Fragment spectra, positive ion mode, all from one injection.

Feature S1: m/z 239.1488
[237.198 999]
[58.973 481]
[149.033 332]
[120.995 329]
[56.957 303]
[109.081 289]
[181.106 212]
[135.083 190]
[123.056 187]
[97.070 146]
No confident formula. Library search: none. Eluted at 53.0 min.

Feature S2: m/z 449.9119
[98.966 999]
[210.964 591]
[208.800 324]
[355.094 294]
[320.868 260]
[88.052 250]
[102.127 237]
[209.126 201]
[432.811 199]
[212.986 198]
Precursor loses C5H7NO3 to 320.868. No confident formula. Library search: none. Eluted at 53.0 min.

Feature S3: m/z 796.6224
[184.059 999] [C8H10NO4+]
[184.964 135]
[524.371 134] [C26H55NO7P+]
[102.079 75]
[523.661 60]
[738.595 58]
[552.494 56]
[534.920 44]
[146.852 39]
[611.939 37]
A weak lead: PC 38:2, C46H88NO8P, [M+H-H2O]+. Confidence 0.57. Eluted at 53.0 min.

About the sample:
Species: Homo sapiens
MS platform: Orbitrap Eclipse
Study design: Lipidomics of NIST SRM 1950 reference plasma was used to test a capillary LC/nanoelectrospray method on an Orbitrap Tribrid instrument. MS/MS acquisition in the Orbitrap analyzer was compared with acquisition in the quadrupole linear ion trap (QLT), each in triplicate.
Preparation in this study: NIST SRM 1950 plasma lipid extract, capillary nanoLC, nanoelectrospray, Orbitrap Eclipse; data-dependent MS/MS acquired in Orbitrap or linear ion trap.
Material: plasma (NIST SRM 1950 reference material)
Method: MS/MS in quadrupole linear ion trap
Project: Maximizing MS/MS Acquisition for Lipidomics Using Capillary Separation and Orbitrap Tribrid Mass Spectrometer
